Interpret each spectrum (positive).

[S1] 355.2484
m/z=81.0701, height=15, ion=C6H9+
m/z=93.0700, height=13, ion=C7H9+
m/z=95.0856, height=16, ion=C7H11+
m/z=105.0700, height=10, ion=C8H9+
m/z=107.0856, height=10, ion=C8H11+
m/z=109.1013, height=10, ion=C8H13+
m/z=111.0441, height=11, ion=C6H7O2+
m/z=133.1012, height=10, ion=C10H13+
m/z=137.0599, height=54, ion=C8H9O2+
m/z=147.1169, height=11, ion=C11H15+
m/z=159.1171, height=9, ion=C12H15+
m/z=181.1224, height=9, ion=C11H17O2+
m/z=245.1903, height=10, ion=C17H25O+
m/z=263.2013, height=19, ion=C17H27O2+ loss of C3H8O3
m/z=291.1955, height=100, ion=C18H27O3+ loss of C2H8O2
m/z=309.2060, height=26, ion=C18H29O4+ loss of C2H6O
m/z=323.2267, height=20
m/z=355.2437, height=14
-> Ion C20H35O5+, likely [M+H]+ of C20H34O5; structure open. Elutes at 646 s.

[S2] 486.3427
m/z=85.1014, height=9, ion=C6H13+
m/z=87.0443, height=4, ion=C4H7O2+
m/z=89.0599, height=5
m/z=93.0701, height=5, ion=C7H9+
m/z=95.0856, height=4
m/z=117.0548, height=100, ion=C5H9O3+
m/z=121.0649, height=14, ion=C8H9O+
m/z=135.0806, height=5, ion=C9H11O+
m/z=147.0807, height=4, ion=C10H11O+
m/z=161.0812, height=9, ion=C7H13O4+
m/z=161.0962, height=4
m/z=165.0912, height=11, ion=C10H13O2+
m/z=209.1172, height=7, ion=C12H17O3+
m/z=247.2060, height=9, ion=C17H27O+
m/z=291.2318, height=9, ion=C19H31O2+
m/z=343.1752, height=5, ion=C17H27O7+
m/z=361.1873, height=4
m/z=486.3391, height=6, ion=C26H48NO7+ (precursor)
-> Tentatively CCCCCCCCCc1ccc(OCCOCCOCCOCCOCC(=O)OC)cc1 or a related isomer (C26H44O7, [M+NH4]+). Elutes at 658 s.

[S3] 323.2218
m/z=81.0701, height=5, ion=C6H9+
m/z=95.0856, height=3
m/z=99.0805, height=5, ion=C6H11O+
m/z=111.0442, height=5, ion=C6H7O2+
m/z=137.0598, height=39, ion=C8H9O2+
m/z=147.1169, height=3
m/z=149.1326, height=2
m/z=161.0963, height=3
m/z=175.1120, height=3
m/z=179.1069, height=2
m/z=193.1225, height=100, ion=C12H17O2+
m/z=217.1954, height=3
m/z=245.1901, height=6, ion=C17H25O+ loss of C2H6O3
m/z=263.2007, height=6, ion=C17H27O2+ loss of C2H4O2
m/z=285.2213, height=4
m/z=291.1954, height=26, ion=C18H27O3+ loss of CH4O
m/z=309.2058, height=9, ion=C18H29O4+ loss of CH2
m/z=323.2187, height=18, ion=C19H31O4+ (precursor)
-> Ion C19H31O4+, likely [M+H]+ of C19H30O4; structure open. Elutes at 645 s.

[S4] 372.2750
m/z=81.0701, height=5, ion=C6H9+
m/z=95.0856, height=4
m/z=111.0442, height=8, ion=C6H7O2+
m/z=137.0598, height=57, ion=C8H9O2+
m/z=147.1170, height=5, ion=C11H15+
m/z=149.1327, height=4
m/z=161.0963, height=4, ion=C11H13O+
m/z=161.1326, height=4
m/z=175.1119, height=4, ion=C12H15O+
m/z=179.1067, height=3
m/z=217.1954, height=7
m/z=227.1797, height=4
m/z=245.1901, height=12, ion=C17H25O+
m/z=263.2007, height=12, ion=C17H27O2+
m/z=291.1954, height=100, ion=C18H27O3+ loss of C2H11NO2
m/z=305.2112, height=4
m/z=309.2058, height=52, ion=C18H29O4+ loss of C2H9NO
m/z=323.2219, height=9, ion=C19H31O4+ loss of CH7NO
-> Ion C20H38NO5+, likely [M+NH4]+ of C20H34O5; structure open. Elutes at 645 s.

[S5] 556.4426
m/z=81.0701, height=8, ion=C6H9+
m/z=85.1014, height=18, ion=C6H13+
m/z=87.0444, height=5, ion=C4H7O2+
m/z=89.0599, height=100, ion=C4H9O2+
m/z=93.0699, height=6, ion=C7H9+
m/z=95.0857, height=6, ion=C7H11+
m/z=97.1012, height=5, ion=C7H13+
m/z=105.0699, height=5, ion=C8H9+
m/z=107.0855, height=5, ion=C8H11+
m/z=117.0912, height=7, ion=C6H13O2+
m/z=119.0858, height=5, ion=C9H11+
m/z=131.0854, height=5, ion=C10H11+
m/z=133.0861, height=56, ion=C6H13O3+
m/z=177.1125, height=20, ion=C8H17O4+
m/z=257.2475, height=8, ion=C16H33O2+
m/z=301.2735, height=5, ion=C18H37O3+
m/z=371.2276, height=6, ion=C16H35O9+
m/z=539.4155, height=9, ion=C28H59O9+ loss of NH3
-> Tentatively Octaethylene glycol monododecyl ether, CCCCCCCCCCCCOCCOCCOCCOCCOCCOCCOCCOCCO or a related isomer (C28H58O9, [M+NH4]+). Likely class: Organooxygen compounds. Elutes at 652 s.
Candidates for C28H58O9 [M+NH4]+, with the chance of each: Octaethylene glycol monododecyl ether, CCCCCCCCCCCCOCCOCCOCCOCCOCCOCCOCCOCCO, p=0.55; none of these, p=0.45

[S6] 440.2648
m/z=81.0702, height=11, ion=C6H9+
m/z=89.0598, height=18, ion=C4H9O2+
m/z=93.0699, height=10, ion=C7H9+
m/z=95.0857, height=10, ion=C7H11+
m/z=105.0702, height=7, ion=C8H9+
m/z=107.0854, height=9, ion=C8H11+
m/z=109.1013, height=9, ion=C8H13+
m/z=117.0550, height=9, ion=C5H9O3+
m/z=119.0858, height=8, ion=C9H11+
m/z=121.1013, height=9, ion=C9H13+
m/z=133.0865, height=8, ion=C6H13O3+
m/z=133.1012, height=8, ion=C10H13+
m/z=147.0806, height=7, ion=C10H11O+
m/z=147.1171, height=7, ion=C11H15+
m/z=159.0812, height=8, ion=C11H11O+
m/z=205.1227, height=100, ion=C13H17O2+
m/z=248.0564, height=8
m/z=408.2986, height=30
-> Ion formula probably C23H38NO7+. Elutes at 657 s.

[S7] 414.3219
m/z=81.0702, height=3
m/z=85.1014, height=24, ion=C6H13+
m/z=89.0599, height=50
m/z=91.0543, height=3
m/z=93.0700, height=11, ion=C7H9+
m/z=99.0442, height=8, ion=C5H7O2+
m/z=121.0649, height=71, ion=C8H9O+
m/z=133.0861, height=27
m/z=147.0806, height=7, ion=C10H11O+
m/z=165.0913, height=48, ion=C10H13O2+
m/z=177.1126, height=7
m/z=183.1019, height=5, ion=C10H15O3+
m/z=209.1175, height=13, ion=C12H17O3+
m/z=247.2058, height=6
m/z=271.1542, height=100, ion=C14H23O5+
m/z=291.2320, height=6
m/z=397.2946, height=7, ion=C23H41O5+ loss of NH3
m/z=414.3168, height=5
-> Ion C23H44NO5+, likely [M+NH4]+ of C23H40O5; structure open. Elutes at 643 s.
Candidates for C23H40O5 [M+NH4]+, with the chance of each: CCCCCCC(C)(C)c1ccc(OCCOCCOCCOCCO)cc1, p=0.30; none of these, p=0.70

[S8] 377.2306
m/z=81.0701, height=29, ion=C6H9+
m/z=93.0701, height=33, ion=C7H9+
m/z=95.0856, height=31, ion=C7H11+
m/z=105.0700, height=29, ion=C8H9+
m/z=107.0856, height=33, ion=C8H11+
m/z=119.0857, height=35, ion=C9H11+
m/z=131.0857, height=35, ion=C10H11+
m/z=145.1014, height=30, ion=C11H13+
m/z=157.1015, height=29, ion=C12H13+
m/z=159.1171, height=29, ion=C12H15+
m/z=169.1014, height=33, ion=C13H13+
m/z=183.1170, height=29, ion=C14H15+
m/z=197.1327, height=38, ion=C15H17+
m/z=211.1485, height=35
m/z=261.1852, height=91, ion=C17H25O2+
m/z=281.1902, height=33, ion=C20H25O+ loss of H9NaO4
m/z=345.2426, height=45
m/z=377.2291, height=100, ion=C20H34NaO5+ (precursor)
-> Ion formula probably C20H34NaO5+. Elutes at 646 s.

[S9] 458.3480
m/z=81.0702, height=11, ion=C6H9+
m/z=85.1013, height=24, ion=C6H13+
m/z=89.0598, height=88
m/z=93.0700, height=15, ion=C7H9+
m/z=95.0857, height=10, ion=C7H11+
m/z=115.0756, height=9, ion=C6H11O2+
m/z=121.0649, height=86, ion=C8H9O+
m/z=133.0861, height=72
m/z=135.0805, height=9, ion=C9H11O+
m/z=147.0807, height=15, ion=C10H11O+
m/z=149.0964, height=11, ion=C10H13O+
m/z=165.0913, height=56, ion=C10H13O2+
m/z=177.1127, height=12
m/z=209.1174, height=23, ion=C12H17O3+
m/z=247.2056, height=18, ion=C17H27O+
m/z=291.2318, height=25
m/z=315.1804, height=100, ion=C16H27O6+
m/z=441.3217, height=26, ion=C25H45O6+ loss of NH3
-> Tentatively CCCCCCCCCc1ccc(OCCOCCOCCOCCOCCO)cc1 or a related isomer (C25H44O6, [M+NH4]+). Likely class: Benzene and substituted derivatives. Elutes at 643 s.
Candidates for C25H44O6 [M+NH4]+, with the chance of each: CCCCCCC(C)(C)c1ccc(OCCOCCOCCOCCOCCO)cc1, p=0.28; CCCCCCCCCc1ccc(OCCOCCOCCOCCOCCO)cc1, p=0.14; none of these, p=0.58

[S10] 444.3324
m/z=81.0701, height=14, ion=C6H9+
m/z=93.0700, height=9, ion=C7H9+
m/z=95.0856, height=27, ion=C7H11+
m/z=99.0805, height=41, ion=C6H11O+
m/z=107.0856, height=9, ion=C8H11+
m/z=109.1013, height=13, ion=C8H13+
m/z=149.1327, height=35, ion=C11H17+
m/z=159.1170, height=10, ion=C12H15+
m/z=167.1432, height=20, ion=C11H19O+
m/z=229.1590, height=11, ion=C16H21O+
m/z=237.1852, height=9, ion=C15H25O2+
m/z=245.1749, height=39, ion=C13H25O4+
m/z=247.1695, height=29
m/z=251.2007, height=100, ion=C16H27O2+
m/z=265.1799, height=18
m/z=279.1955, height=21
m/z=297.2059, height=37, ion=C17H29O4+
m/z=329.2324, height=12, ion=C18H33O5+
-> Ion formula C24H46NO6+; adduct and structure open. This scan alone may not settle the call. Elutes at 647 s.

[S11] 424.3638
m/z=81.0702, height=18, ion=C6H9+
m/z=85.1013, height=50, ion=C6H13+
m/z=89.0599, height=100
m/z=93.0700, height=16, ion=C7H9+
m/z=95.0856, height=22, ion=C7H11+
m/z=99.0806, height=19, ion=C6H11O+
m/z=107.0857, height=15, ion=C8H11+
m/z=109.1014, height=14, ion=C8H13+
m/z=119.0857, height=19, ion=C9H11+
m/z=131.0857, height=16, ion=C10H11+
m/z=133.0861, height=75
m/z=133.1009, height=17, ion=C10H13+
m/z=145.1015, height=16, ion=C11H13+
m/z=151.0970, height=15, ion=C6H15O4+
m/z=159.1170, height=17, ion=C12H15+
m/z=239.1492, height=72, ion=C10H23O6+
m/z=283.2050, height=18
m/z=357.2805, height=31
-> [M+NH4]+ of C22H46O6; probably Laureth-5, CCCCCCCCCCCCOCCOCCOCCOCCOCCO or a near isomer. Likely class: Organooxygen compounds. Elutes at 650 s.
Candidates for C22H46O6 [M+NH4]+, with the chance of each: Laureth-5, CCCCCCCCCCCCOCCOCCOCCOCCOCCO, p=0.43; CCCCCCC(C)CCCCOCCOCCOCCOCCOCCO, p=0.03; none of these, p=0.54

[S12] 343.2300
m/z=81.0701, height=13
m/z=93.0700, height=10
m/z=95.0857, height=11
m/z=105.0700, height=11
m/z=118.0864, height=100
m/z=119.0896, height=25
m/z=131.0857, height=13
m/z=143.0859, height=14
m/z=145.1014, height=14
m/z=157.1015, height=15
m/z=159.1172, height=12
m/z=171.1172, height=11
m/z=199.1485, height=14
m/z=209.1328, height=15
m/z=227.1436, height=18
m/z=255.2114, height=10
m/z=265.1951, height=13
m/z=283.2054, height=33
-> Small ions: 143.0859 C11H11+, 131.0857 C10H11+, 118.0864 C5H12NO2+, 105.0700 C8H9+, 95.0857 C7H11+, 93.0700 C7H9+, 81.0701 C6H9+. Elutes at 648 s.

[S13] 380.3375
m/z=85.1014, height=16, ion=C6H13+
m/z=89.0598, height=100
m/z=97.1013, height=3
m/z=107.0704, height=6, ion=C4H11O3+
m/z=133.0860, height=41
m/z=151.0966, height=6, ion=C6H15O4+
m/z=177.1124, height=10
m/z=195.1229, height=34, ion=C8H19O5+
m/z=257.2476, height=3
m/z=363.3110, height=33, ion=C20H43O5+ loss of NH3
m/z=380.3322, height=4
-> [M+NH4]+ of C20H42O5; probably 3,6,9,12-Tetraoxatetracosan-1-ol, CCCCCCCCCCCCOCCOCCOCCOCCO or a near isomer. Likely class: Organooxygen compounds. Elutes at 654 s.
Candidates for C20H42O5 [M+NH4]+, with the chance of each: 3,6,9,12-Tetraoxatetracosan-1-ol, CCCCCCCCCCCCOCCOCCOCCOCCO, p=0.83; 2-[2-[2-[2-(3-methylundecoxy)ethoxy]ethoxy]ethoxy]ethanol, CCCCCCCCC(C)CCOCCOCCOCCOCCO, p=0.06; none of these, p=0.11

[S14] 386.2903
m/z=81.0701, height=3
m/z=95.0855, height=4
m/z=111.0441, height=6, ion=C6H7O2+
m/z=125.0597, height=3
m/z=137.0597, height=44, ion=C8H9O2+
m/z=147.1168, height=3
m/z=149.1326, height=3
m/z=161.0962, height=3
m/z=161.1325, height=3
m/z=175.1119, height=3
m/z=193.1224, height=3
m/z=231.2108, height=4
m/z=241.1953, height=3
m/z=259.2056, height=8, ion=C18H27O+
m/z=277.2159, height=8, ion=C18H29O2+
m/z=305.2108, height=100, ion=C19H29O3+ loss of C2H11NO2
m/z=323.2216, height=12, ion=C19H31O4+ loss of C2H9NO
m/z=337.2372, height=4
-> Ion formula probably C21H40NO5+. Elutes at 654 s.
Candidates for C21H36O5 [M+NH4]+, with the chance of each: CCOC1(CCCCCCCCCCCCC(=O)O)OC(=O)C(C)=C1C, p=0.15; COC(=O)CCCCCCCCCCCCC1(OC)OC(=O)C(C)=C1C (in silico), p=0.09; CCOC(=O)CCCCCCCCCCCCC1(O)OC(=O)C(C)=C1C, p=0.05; none of these, p=0.71

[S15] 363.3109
m/z=81.0701, height=23, ion=C6H9+
m/z=85.1014, height=18, ion=C6H13+
m/z=89.0599, height=100
m/z=93.0700, height=18, ion=C7H9+
m/z=95.0857, height=21, ion=C7H11+
m/z=105.0701, height=14, ion=C8H9+
m/z=107.0859, height=16, ion=C8H11+
m/z=109.1011, height=17, ion=C8H13+
m/z=119.0856, height=18, ion=C9H11+
m/z=121.1013, height=18, ion=C9H13+
m/z=133.0861, height=38
m/z=133.1011, height=17, ion=C10H13+
m/z=145.1016, height=13, ion=C11H13+
m/z=159.1167, height=12, ion=C12H15+
m/z=195.1229, height=21, ion=C8H19O5+
m/z=251.0469, height=31
m/z=299.2000, height=16
m/z=331.2264, height=34
-> [M+H]+ of C20H42O5; probably 3,6,9,12-Tetraoxatetracosan-1-ol, CCCCCCCCCCCCOCCOCCOCCOCCO or a near isomer. Likely class: Organooxygen compounds. Elutes at 655 s.
Candidates for C20H42O5 [M+H]+, with the chance of each: 3,6,9,12-Tetraoxatetracosan-1-ol, CCCCCCCCCCCCOCCOCCOCCOCCO, p=0.21; none of these, p=0.79

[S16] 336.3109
m/z=85.1014, height=16, ion=C6H13+
m/z=89.0598, height=100
m/z=97.1012, height=2
m/z=107.0704, height=5, ion=C4H11O3+
m/z=133.0861, height=26
m/z=151.0967, height=66, ion=C6H15O4+
m/z=257.2478, height=2
m/z=319.2844, height=20, ion=C18H39O4+ loss of NH3
-> [M+NH4]+ of C18H38O4; probably Triethylene Glycol Monododecyl Ether, CCCCCCCCCCCCOCCOCCOCCO or a near isomer. Likely class: Organooxygen compounds. Elutes at 655 s.
Candidates for C18H38O4 [M+NH4]+, with the chance of each: Triethylene Glycol Monododecyl Ether, CCCCCCCCCCCCOCCOCCOCCO, p=0.72; 2-[2-[2-(10-methylundecoxy)ethoxy]ethoxy]ethanol, CC(C)CCCCCCCCCOCCOCCOCCO, p=0.06; 2-[2-[2-(3-methylundecoxy)ethoxy]ethoxy]ethanol, CCCCCCCCC(C)CCOCCOCCOCCO, p=0.05; 2-[2-[2-(9-methylundecoxy)ethoxy]ethoxy]ethanol, CCC(C)CCCCCCCCOCCOCCOCCO, p=0.04; 2-[2-[2-(5-methylundecoxy)ethoxy]ethoxy]ethanol, CCCCCCC(C)CCCCOCCOCCOCCO, p=0.03; none of these, p=0.10

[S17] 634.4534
m/z=81.0703, height=17, ion=C6H9+
m/z=85.1015, height=21, ion=C6H13+
m/z=87.0443, height=18, ion=C4H7O2+
m/z=89.0599, height=100, ion=C4H9O2+
m/z=93.0698, height=19, ion=C7H9+
m/z=107.0855, height=17, ion=C8H11+
m/z=119.0857, height=16, ion=C9H11+
m/z=121.0649, height=34, ion=C8H9O+
m/z=133.0861, height=76, ion=C6H13O3+
m/z=135.0805, height=26, ion=C9H11O+
m/z=147.0804, height=17, ion=C10H11O+
m/z=149.0963, height=27, ion=C10H13O+
m/z=165.0910, height=18, ion=C10H13O2+
m/z=177.1124, height=23, ion=C8H17O4+
m/z=247.2069, height=16, ion=C17H27O+
m/z=256.1342, height=18, ion=C16H18NO2+
m/z=291.2312, height=41, ion=C19H31O2+
m/z=415.2346, height=17
-> Ion C33H64NO10+, likely [M+NH4]+ of C33H60O10; structure open. This scan alone may not settle the call. Elutes at 640 s.

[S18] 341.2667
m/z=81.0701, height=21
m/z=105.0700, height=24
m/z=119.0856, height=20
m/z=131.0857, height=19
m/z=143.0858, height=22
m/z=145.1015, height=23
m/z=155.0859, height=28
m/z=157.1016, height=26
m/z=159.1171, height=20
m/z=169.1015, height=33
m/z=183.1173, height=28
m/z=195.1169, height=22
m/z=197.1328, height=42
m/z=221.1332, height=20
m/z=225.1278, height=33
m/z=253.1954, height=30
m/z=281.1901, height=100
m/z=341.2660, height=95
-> Ion formula C18H38NaO4+; adduct and structure open. Another ion of the same compound would help confirm this. Elutes at 656 s.

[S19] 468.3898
m/z=85.1014, height=17, ion=C6H13+
m/z=87.0441, height=2
m/z=89.0599, height=100
m/z=97.1013, height=4
m/z=99.1168, height=3
m/z=111.1169, height=3
m/z=117.0911, height=3
m/z=133.0861, height=49
m/z=169.1952, height=2
m/z=177.1124, height=16
m/z=195.1228, height=2
m/z=239.1492, height=2
m/z=257.2478, height=8, ion=C16H33O2+
m/z=283.1751, height=14, ion=C12H27O7+
m/z=301.2733, height=3
m/z=447.3466, height=2
m/z=451.3634, height=18, ion=C24H51O7+ loss of NH3
-> Ion C24H54NO7+, likely [M+NH4]+ of C24H50O7; structure open. Elutes at 653 s.
Candidates for C24H50O7 [M+NH4]+, with the chance of each: Hexaethylene glycol monododecyl ether, CCCCCCCCCCCCOCCOCCOCCOCCOCCOCCO, p=0.38; CCCCCCCCCCC(C)OCCOCCOCCOCCOCCOCCO (in silico), p=0.05; none of these, p=0.57

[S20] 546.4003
m/z=81.0701, height=8, ion=C6H9+
m/z=85.1014, height=24, ion=C6H13+
m/z=87.0444, height=14, ion=C4H7O2+
m/z=89.0599, height=100
m/z=93.0701, height=11, ion=C7H9+
m/z=121.0650, height=38, ion=C8H9O+
m/z=133.0861, height=70
m/z=135.0807, height=11, ion=C9H11O+
m/z=147.0805, height=14, ion=C10H11O+
m/z=149.0965, height=11, ion=C10H13O+
m/z=163.1124, height=8, ion=C11H15O+
m/z=165.0914, height=27, ion=C10H13O2+
m/z=177.1128, height=21
m/z=209.1175, height=14, ion=C12H17O3+
m/z=247.2057, height=24, ion=C17H27O+
m/z=291.2320, height=37, ion=C19H31O2+
m/z=403.2330, height=21, ion=C20H35O8+
m/z=529.3749, height=20, ion=C29H53O8+ loss of NH3
-> Tentatively CCCCCCCCCc1ccc(OCCOCCOCCOCCOCCOCCOCCO)cc1 or a related isomer (C29H52O8, [M+NH4]+). Likely class: Benzene and substituted derivatives. Elutes at 642 s.
Candidates for C29H52O8 [M+NH4]+, with the chance of each: CCCCCCCCCc1ccc(OCCOCCOCCOCCOCCOCCOCCO)cc1, p=0.22; CCCCCCC(C)(C)c1ccc(OCCOCCOCCOCCOCCOCCOCCO)cc1, p=0.18; none of these, p=0.60

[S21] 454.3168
m/z=99.0804, height=32, ion=C6H11O+
m/z=109.1012, height=28, ion=C8H13+
m/z=143.0855, height=14, ion=C11H11+
m/z=155.0855, height=16, ion=C12H11+
m/z=157.1012, height=14, ion=C12H13+
m/z=169.1012, height=16, ion=C13H13+
m/z=171.1168, height=21, ion=C13H15+
m/z=183.1167, height=15, ion=C14H15+
m/z=197.1324, height=30, ion=C15H17+
m/z=199.1116, height=19, ion=C14H15O+
m/z=225.1275, height=50, ion=C16H17O+
m/z=239.1430, height=16, ion=C17H19O+
m/z=243.1379, height=14, ion=C16H19O2+
m/z=253.1949, height=27
m/z=281.1897, height=100
m/z=313.2157, height=55
m/z=341.2112, height=47, ion=C22H29O3+
m/z=373.2375, height=18, ion=C23H33O4+ loss of C2H11NO2
-> Ion C25H44NO6+, likely [M+NH4]+ of C25H40O6; structure open. Elutes at 647 s.
Candidates for C25H40O6 [M+NH4]+, with the chance of each: COC1CC2(OC)OC(OC)C3C(OC(C)=O)CC(C(C)=CCC=C(C)C)C3C2C1C, p=0.12; none of these, p=0.88

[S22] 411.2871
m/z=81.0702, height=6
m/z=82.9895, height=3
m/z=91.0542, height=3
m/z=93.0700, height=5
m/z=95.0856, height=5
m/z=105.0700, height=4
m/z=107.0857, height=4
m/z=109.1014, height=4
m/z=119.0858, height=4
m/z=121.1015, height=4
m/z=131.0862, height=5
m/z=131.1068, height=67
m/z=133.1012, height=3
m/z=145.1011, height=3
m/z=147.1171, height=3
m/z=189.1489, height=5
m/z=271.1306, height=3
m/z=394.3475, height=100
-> Ion formula probably C25H40NaO3+. Another ion of the same compound would help confirm this. Elutes at 646 s.

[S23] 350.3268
m/z=85.1014, height=38, ion=C6H13+
m/z=89.0599, height=79
m/z=93.0700, height=3
m/z=99.1170, height=3
m/z=107.0704, height=5, ion=C4H11O3+
m/z=113.1326, height=3
m/z=133.0861, height=24
m/z=151.0967, height=100, ion=C6H15O4+
m/z=283.2059, height=3
m/z=301.2162, height=8
m/z=309.2246, height=4
m/z=333.3004, height=21, ion=C19H41O4+ loss of NH3
-> Tentatively 2-[2-(2-tridecoxyethoxy)ethoxy]ethanol, CCCCCCCCCCCCCOCCOCCOCCO or a related isomer (C19H40O4, [M+NH4]+). Elutes at 654 s.
Candidates for C19H40O4 [M+NH4]+, with the chance of each: 2-[2-(2-tridecoxyethoxy)ethoxy]ethanol, CCCCCCCCCCCCCOCCOCCOCCO, p=0.57; none of these, p=0.43

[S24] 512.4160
m/z=85.1013, height=18, ion=C6H13+
m/z=87.0442, height=4
m/z=89.0598, height=100, ion=C4H9O2+
m/z=97.1012, height=4, ion=C7H13+
m/z=99.1169, height=3
m/z=111.1169, height=4
m/z=117.0911, height=5, ion=C6H13O2+
m/z=133.0860, height=56, ion=C6H13O3+
m/z=169.1951, height=2
m/z=170.1177, height=3
m/z=177.1123, height=18, ion=C8H17O4+
m/z=213.2215, height=3
m/z=221.1375, height=3
m/z=257.2476, height=8, ion=C16H33O2+
m/z=283.1749, height=2
m/z=301.2736, height=5
m/z=327.2014, height=8, ion=C14H31O8+
m/z=495.3894, height=13, ion=C26H55O8+ loss of NH3
-> [M+NH4]+ of C26H54O8; probably Dodecylheptaglycol, CCCCCCCCCCCCOCCOCCOCCOCCOCCOCCOCCO or a near isomer. Elutes at 652 s.
Candidates for C26H54O8 [M+NH4]+, with the chance of each: Dodecylheptaglycol, CCCCCCCCCCCCOCCOCCOCCOCCOCCOCCOCCO, p=0.70; none of these, p=0.30

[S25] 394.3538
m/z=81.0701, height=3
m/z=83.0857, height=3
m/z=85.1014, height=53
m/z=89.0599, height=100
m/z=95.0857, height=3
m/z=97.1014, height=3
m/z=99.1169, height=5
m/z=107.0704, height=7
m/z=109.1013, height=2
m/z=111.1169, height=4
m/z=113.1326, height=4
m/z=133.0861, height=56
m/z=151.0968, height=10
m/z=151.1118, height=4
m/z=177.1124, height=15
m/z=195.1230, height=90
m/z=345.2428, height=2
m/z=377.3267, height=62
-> Neutral losses: NH3 to 377.3267. Small ions: 151.0968 C6H15O4+, 133.0861 C6H13O3+, 107.0704 C4H11O3+, 89.0599 C4H9O2+, 85.1014 C6H13+. Often a marker: 133.0861 (polyethylene glycol unit), 89.0599 (polyethylene glycol unit); isomers are possible. Elutes at 651 s.

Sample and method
Source given for the study: environmental samples
MS platform: Q Exactive
Sample: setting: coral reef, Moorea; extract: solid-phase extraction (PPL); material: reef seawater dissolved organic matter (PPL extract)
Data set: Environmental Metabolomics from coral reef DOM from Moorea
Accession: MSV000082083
